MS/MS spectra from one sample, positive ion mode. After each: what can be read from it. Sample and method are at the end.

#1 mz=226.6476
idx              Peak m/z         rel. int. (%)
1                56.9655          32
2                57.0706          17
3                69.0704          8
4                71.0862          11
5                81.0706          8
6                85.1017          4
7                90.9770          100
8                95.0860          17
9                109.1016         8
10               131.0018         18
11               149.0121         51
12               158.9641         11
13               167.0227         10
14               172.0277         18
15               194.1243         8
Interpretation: Not annotated. It comes off at 7.8 min.

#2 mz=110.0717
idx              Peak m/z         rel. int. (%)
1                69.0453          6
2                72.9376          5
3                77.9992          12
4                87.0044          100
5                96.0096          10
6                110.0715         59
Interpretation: Likely formula C5H7N3 ([M+H]+, ion C5H8N3+). Some main peaks are unassigned, so the spectrum may be mixed. It comes off at 7.8 min.

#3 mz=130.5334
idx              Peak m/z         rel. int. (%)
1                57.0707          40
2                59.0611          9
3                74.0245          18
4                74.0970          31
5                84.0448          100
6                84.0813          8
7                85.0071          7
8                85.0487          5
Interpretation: No confident match or formula. It comes off at 7.8 min.

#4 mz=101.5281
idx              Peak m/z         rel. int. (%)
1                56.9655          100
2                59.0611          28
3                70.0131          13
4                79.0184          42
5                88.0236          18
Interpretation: No confident match or formula. It comes off at 7.8 min.

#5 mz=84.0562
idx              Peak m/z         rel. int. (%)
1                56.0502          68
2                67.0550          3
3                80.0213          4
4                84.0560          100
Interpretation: Ion formula probably C3H6N3+. A better scan would help confirm this. It comes off at 7.8 min.

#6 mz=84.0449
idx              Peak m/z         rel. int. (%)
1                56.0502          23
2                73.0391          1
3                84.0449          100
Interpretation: Likely formula C4H5NO ([M+H]+, ion C4H6NO+). A better scan would help confirm this. It comes off at 7.7 min.
Fragment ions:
- 84.0449 C4H6NO+ precursor
- 56.0502 C3H6N+

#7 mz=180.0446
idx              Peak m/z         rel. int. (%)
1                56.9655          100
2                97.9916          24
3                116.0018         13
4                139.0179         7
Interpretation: Reads as calcium adduct ion (CaC6H10N3O+). It comes off at 7.8 min.

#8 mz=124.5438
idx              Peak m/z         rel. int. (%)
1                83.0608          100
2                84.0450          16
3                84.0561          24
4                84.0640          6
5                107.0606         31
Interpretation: Not annotated. It comes off at 7.8 min.

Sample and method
Mass spectrometer: Q Exactive Plus
Material: backyard soil
Setting: city: Byron
Method: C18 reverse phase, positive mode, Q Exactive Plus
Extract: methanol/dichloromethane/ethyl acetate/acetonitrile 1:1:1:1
State: IL
Dataset: Universtiy of Oklahoma USA soils 2019
